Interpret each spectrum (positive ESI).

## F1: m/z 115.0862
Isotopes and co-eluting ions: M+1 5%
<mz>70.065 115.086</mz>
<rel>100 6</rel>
<ion>"C4H8N+ (CH3NO lost)" "C5H11N2O+ (precursor)"</ion>
Annotation: Ion C5H11N2O+, likely [M+H]+ of C5H10N2O; structure open. Class: Carboxylic acids and derivatives. This scan alone may not settle the call. It comes off at 7.7 min. Collision energy 35.
Candidates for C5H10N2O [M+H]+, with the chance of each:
prolinamide, NC(=O)C1CCCN1: 26%
3-aminopiperidin-2-one, NC1CCCNC1=O: 3%
something else: 71%

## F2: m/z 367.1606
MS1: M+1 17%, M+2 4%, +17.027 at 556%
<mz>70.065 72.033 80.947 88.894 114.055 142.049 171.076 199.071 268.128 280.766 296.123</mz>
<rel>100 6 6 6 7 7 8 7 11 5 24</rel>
<ion>"C4H8N+" "" "" "" "C5H8NO2+" "C6H8NO3+" "C7H11N2O3+ (C9H12N2O3 lost)" "C8H11N2O4+ (C8H12N2O2 lost)" "C12H18N3O4+ (C4H5NO2 lost)" "" "C13H18N3O5+ (C3H5NO lost)"</ion>
Annotation: Tentative composition C16H23N4O6+. Another ion of the same compound would help confirm this. It comes off at 7.7 min. Collision energy 35.

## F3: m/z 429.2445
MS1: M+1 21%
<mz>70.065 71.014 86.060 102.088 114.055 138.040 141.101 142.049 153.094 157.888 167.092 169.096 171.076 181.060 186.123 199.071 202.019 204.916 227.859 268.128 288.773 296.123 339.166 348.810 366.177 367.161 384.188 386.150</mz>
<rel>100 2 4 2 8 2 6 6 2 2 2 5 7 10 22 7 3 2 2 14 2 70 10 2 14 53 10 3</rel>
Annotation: No confident match or formula. It comes off at 7.7 min. Collision energy 35.

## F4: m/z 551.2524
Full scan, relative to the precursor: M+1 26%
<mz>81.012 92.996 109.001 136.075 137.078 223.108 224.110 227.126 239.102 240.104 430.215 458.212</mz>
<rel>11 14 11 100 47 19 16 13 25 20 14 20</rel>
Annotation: Ion C25H36N5O9+, likely [M+H]+ of C25H35N5O9; structure open. What was isolated is the M+1 isotope of that ion. It comes off at 7.7 min. Collision energy 35.

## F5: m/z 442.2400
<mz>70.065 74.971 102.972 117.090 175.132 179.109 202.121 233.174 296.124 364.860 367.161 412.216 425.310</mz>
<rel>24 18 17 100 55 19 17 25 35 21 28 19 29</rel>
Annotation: Unknown. The spectrum may be mixed. It comes off at 7.7 min. Collision energy 35.

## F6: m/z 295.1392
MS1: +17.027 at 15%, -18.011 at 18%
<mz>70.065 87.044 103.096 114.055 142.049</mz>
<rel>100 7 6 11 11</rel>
<ion>"C4H8N+" "C4H7O2+" "" "C5H8NO2+ (C8H11N3O2 lost)" "C6H8NO3+ (C7H11N3O lost)"</ion>
Annotation: Tentative composition C13H19N4O4+. It comes off at 7.7 min. Collision energy 35.

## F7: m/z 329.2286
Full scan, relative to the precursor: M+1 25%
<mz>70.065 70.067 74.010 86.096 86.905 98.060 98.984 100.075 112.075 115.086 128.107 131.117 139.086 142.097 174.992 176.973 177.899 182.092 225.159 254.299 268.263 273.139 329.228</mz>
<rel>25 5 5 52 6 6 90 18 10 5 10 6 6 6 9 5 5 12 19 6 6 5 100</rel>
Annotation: Not annotated. It comes off at 7.7 min. Collision energy 35.

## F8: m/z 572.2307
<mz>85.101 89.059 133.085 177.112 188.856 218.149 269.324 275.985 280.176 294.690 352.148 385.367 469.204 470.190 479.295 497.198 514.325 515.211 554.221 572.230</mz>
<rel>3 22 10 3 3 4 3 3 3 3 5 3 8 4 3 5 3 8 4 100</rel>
<ion>"C6H13+" "C4H9O2+" "C6H13O3+" "C8H17O4+" "" "C9H20N3O3+" "" "" "C13H22N5O2+" "" "C16H22N3O6+" "" "" "C24H28N3O7+ (CH7N2NaO2 lost)" "" "C23H30N4NaO7+ (C2H5NO2 lost)" "" "C25H31N4O8+ (H4NNaO lost)" "C25H33N5NaO8+ (H2O lost)" "C25H35N5NaO9+ (precursor)"</ion>
Annotation: Ion C25H35N5NaO9+, likely [M+Na]+ of C25H35N5O9; structure open. This scan alone may not settle the call. The spectrum may be mixed. It comes off at 7.7 min. Collision energy 35.

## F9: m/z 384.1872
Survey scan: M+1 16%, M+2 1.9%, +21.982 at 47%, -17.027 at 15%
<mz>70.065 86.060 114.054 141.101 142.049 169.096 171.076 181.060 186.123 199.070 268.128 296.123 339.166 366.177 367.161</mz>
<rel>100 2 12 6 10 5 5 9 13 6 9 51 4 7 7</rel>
<ion>"C4H8N+" "" "C5H8NO2+" "C7H13N2O+" "C6H8NO3+" "C8H13N2O2+" "C7H11N2O3+" "C8H9N2O3+" "C8H16N3O2+ (C8H10N2O4 lost)" "C8H11N2O4+ (C8H15N3O2 lost)" "C12H18N3O4+ (C4H8N2O2 lost)" "C13H18N3O5+ (C3H8N2O lost)" "C15H23N4O5+ (CH3NO lost)" "" ""</ion>
Annotation: Ion C16H26N5O6+, likely [M+H]+ of C16H25N5O6; structure open. It comes off at 7.7 min. Collision energy 35.
Candidates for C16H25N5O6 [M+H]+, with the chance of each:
CC(NC(=O)C1CCCN1C(=O)CNC(=O)C1CC(O)CN1C=O)C(N)=O (in silico): 19%
something else: 81%

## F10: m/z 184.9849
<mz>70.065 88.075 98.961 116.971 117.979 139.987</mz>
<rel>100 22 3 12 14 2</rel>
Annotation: Likely inorganic or metal-containing ion. The spectrum may be mixed. It comes off at 7.7 min. Collision energy 35.

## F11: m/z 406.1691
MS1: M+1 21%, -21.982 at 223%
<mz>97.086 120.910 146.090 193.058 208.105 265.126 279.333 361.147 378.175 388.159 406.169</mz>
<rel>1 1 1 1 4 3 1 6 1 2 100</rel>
<ion>"" "" "" "C7H10N2NaO3+" "C8H15N3NaO2+ (C8H10N2O4 lost)" "C10H18N4NaO3+ (C6H7NO3 lost)" "" "C15H22N4NaO5+ (CH3NO lost)" "" "" "C16H25N5NaO6+ (precursor)"</ion>
Annotation: Ion C16H25N5NaO6+, likely [M+Na]+ of C16H25N5O6; structure open. Another ion of the same compound would help confirm this. It comes off at 7.7 min. Collision energy 35.

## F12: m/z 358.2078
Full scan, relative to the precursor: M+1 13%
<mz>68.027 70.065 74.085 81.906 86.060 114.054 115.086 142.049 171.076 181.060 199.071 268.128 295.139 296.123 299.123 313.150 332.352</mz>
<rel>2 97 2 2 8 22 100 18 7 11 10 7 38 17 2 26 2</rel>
<ion>"" "C4H8N+" "" "" "C4H8NO+" "C5H8NO2+" "C5H11N2O+" "C6H8NO3+" "C7H11N2O3+ (C8H17N3O2 lost)" "C8H9N2O3+ (C7H19N3O2 lost)" "C8H11N2O4+ (C7H17N3O lost)" "C12H18N3O4+ (C3H10N2O lost)" "C13H19N4O4+ (C2H9NO lost)" "" "" "C13H21N4O5+ (C2H7N lost)" ""</ion>
Annotation: Tentative composition C15H28N5O5+. This scan alone may not settle the call. It comes off at 7.7 min. Collision energy 35.

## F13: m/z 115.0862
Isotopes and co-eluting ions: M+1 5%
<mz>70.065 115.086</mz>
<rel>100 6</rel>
<ion>"C4H8N+ (CH3NO lost)" "C5H11N2O+ (precursor)"</ion>
Annotation: Ion C5H11N2O+, likely [M+H]+ of C5H10N2O; structure open. This scan alone may not settle the call. It comes off at 7.7 min. Collision energy 35.
Candidates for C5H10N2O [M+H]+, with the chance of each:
prolinamide, NC(=O)C1CCCN1: 29%
3-aminopiperidin-2-one, NC1CCCNC1=O: 3%
something else: 68%

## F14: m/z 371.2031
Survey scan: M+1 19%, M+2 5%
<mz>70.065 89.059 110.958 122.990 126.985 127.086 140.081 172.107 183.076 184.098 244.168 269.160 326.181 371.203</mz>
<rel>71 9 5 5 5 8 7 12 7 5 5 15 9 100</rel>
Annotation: Mass differences fit CH3NO to 326.181. It comes off at 7.7 min. Collision energy 35.

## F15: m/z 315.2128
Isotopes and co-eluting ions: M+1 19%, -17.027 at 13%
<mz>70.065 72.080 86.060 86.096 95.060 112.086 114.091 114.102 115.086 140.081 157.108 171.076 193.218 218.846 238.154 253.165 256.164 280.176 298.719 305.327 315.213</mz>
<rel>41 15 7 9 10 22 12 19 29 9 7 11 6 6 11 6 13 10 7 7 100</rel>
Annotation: Mass differences fit H2O + NH3 to 280.176. It comes off at 7.7 min. Collision energy 35.

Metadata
Organism or sample type: Homo sapiens
Mass spectrometer: Obitrap ID-X Tribrid
Study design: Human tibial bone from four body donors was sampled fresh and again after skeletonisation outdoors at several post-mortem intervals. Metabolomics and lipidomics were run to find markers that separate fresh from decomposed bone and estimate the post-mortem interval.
This injection: decomposition stage: Skeletonised; time: 834 days post-mortem; material: tibial bone; method: HILIC, positive ESI, metabolomics; clinical group: deceased body donor
Project: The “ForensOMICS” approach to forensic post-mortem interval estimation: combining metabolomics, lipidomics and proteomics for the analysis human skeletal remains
